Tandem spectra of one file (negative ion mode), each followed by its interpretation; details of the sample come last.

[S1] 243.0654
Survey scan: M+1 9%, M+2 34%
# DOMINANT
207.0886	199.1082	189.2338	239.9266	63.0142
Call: Composition C9H12ClN4O2-; not identified further. This ion alone may not settle the call. Much of the strong signal is not assigned to this ion. Observed at 2.3 min. CE 57.

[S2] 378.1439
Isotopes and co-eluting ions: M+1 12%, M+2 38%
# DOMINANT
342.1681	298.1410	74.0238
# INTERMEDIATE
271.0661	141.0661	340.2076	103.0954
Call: Composition C15H25ClN3O6-; not identified further. This ion alone may not settle the call. Observed at 2.2 min. CE 57.

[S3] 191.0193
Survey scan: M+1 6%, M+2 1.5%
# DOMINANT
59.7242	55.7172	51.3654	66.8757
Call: Composition C6H7O7-; not identified further. A better scan would help confirm this. Much of the strong signal is not assigned to this ion. Observed at 3.8 min. CE 57.

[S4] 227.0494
# DOMINANT
58.9951 [C2H3S- (C7H8N2O3 lost)]	114.0550 [C5H8NO2- (C4H3NOS lost)]	149.0716 [C8H9N2O- (CH2O2S lost)]	111.0557 [C5H7N2O- (C4H4O2S lost)]
# INTERMEDIATE
227.0500 [precursor]
Call: Ion C9H11N2O3S-, likely [M-H]- of C9H12N2O3S; structure open. A better scan would help confirm this. Estimated probability 0.92. The spectrum may be mixed. Observed at 2.3 min. CE 57.

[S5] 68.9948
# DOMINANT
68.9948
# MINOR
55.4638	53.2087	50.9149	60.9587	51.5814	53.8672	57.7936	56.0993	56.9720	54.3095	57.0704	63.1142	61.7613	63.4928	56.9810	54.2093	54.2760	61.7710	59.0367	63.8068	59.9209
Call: Likely inorganic or metal-containing ion. Estimated probability 0.65. Observed at 1.5 min. CE 57.

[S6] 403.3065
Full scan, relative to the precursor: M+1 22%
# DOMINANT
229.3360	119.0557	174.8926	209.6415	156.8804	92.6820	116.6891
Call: Tentative composition C22H43O6-. Much of the strong signal is not assigned to this ion. Observed at 0.4 min. CE 57.

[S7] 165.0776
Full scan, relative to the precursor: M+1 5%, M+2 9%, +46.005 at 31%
# DOMINANT
137.0822 [C6H9N4- (CO lost)]	108.0558 [C5H6N3- (C2H3NO lost)]	165.0767 [precursor]	93.0335
# INTERMEDIATE
59.0127	154.8667	83.9843
Call: Tentatively 4-amino-5-formamidomethyl-2-methylpyrimidine, Cc1ncc(CNC=O)c(N)n1 (C7H10N4O, [M-H]-). Estimated probability 0.50. Observed at 1.8 min. CE 57.
Structure candidates for C7H10N4O [M-H]-, most likely first: 4-amino-5-formamidomethyl-2-methylpyrimidine, Cc1ncc(CNC=O)c(N)n1: 0.50; none of these: 0.50

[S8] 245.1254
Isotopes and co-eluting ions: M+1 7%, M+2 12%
# DOMINANT
131.0818 [C5H11N2O2- (C4H6N2O2 lost)]	173.1035 [C6H13N4O2- (C3H4O2 lost)]	245.1252 [precursor]	113.0348 [C4H5N2O2- (C5H12N2O2 lost)]	156.0772 [C6H10N3O2- (C3H7NO2 lost)]
# INTERMEDIATE
88.0392 [C3H6NO2- (C6H11N3O2 lost)]	192.2278	172.8532	156.8228	163.1451	200.0208	79.0291 [C4H3N2- (C5H14N2O4 lost)]	65.0584
Call: Tentative composition C9H17N4O4-. Class: Carboxylic acids and derivatives. Estimated probability 0.84. Observed at 3.0 min. CE 57.

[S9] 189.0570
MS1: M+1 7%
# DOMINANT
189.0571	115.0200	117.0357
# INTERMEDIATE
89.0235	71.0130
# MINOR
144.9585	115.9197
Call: Small ions: 89.0235 C3H5O3-, 71.0130 C3H3O2-. Commonly read as 89.0235 (lactate), though other structures fit. Observed at 1.0 min. CE 57.

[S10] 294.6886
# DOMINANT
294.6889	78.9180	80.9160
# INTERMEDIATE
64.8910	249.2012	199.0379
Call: Likely inorganic or metal-containing ion. Estimated probability 0.65. The spectrum may be mixed. Observed at 1.3 min. CE 57.

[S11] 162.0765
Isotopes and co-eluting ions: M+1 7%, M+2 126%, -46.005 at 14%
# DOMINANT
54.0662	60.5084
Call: Tentative composition C6H12NO4-. This ion alone may not settle the call. Much of the strong signal is not assigned to this ion. Observed at 2.4 min. CE 57.

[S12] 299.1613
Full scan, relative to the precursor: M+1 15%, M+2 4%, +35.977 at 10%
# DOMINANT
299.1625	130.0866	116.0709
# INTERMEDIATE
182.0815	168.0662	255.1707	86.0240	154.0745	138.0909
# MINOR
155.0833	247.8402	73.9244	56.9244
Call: Precursor loses CO2 to 255.1707. Formula candidates: C14H23N2O5- (78% of fragment height). The first would be C14H24N2O5 as [M-H]-. Assuming C14H23N2O5-: fragments: 255.1707 C13H23N2O3-, 182.0815 C9H12NO3-, 168.0662 C8H10NO3-, 138.0909 C8H12NO-, 130.0866 C6H12NO2-, 116.0709 C5H10NO2-, 86.0240 C3H4NO2-. Observed at 0.5 min. CE 57.

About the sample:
Mass spectrometer: Thermo Q Exactive HF hybrid Orbitrap
Run type: pooled QC
Sample: factor: Pool; chromatography: HILIC; ACQUITY UPLC BEH Amide (150 x 2.1mm,1.7um); material: Media
Title: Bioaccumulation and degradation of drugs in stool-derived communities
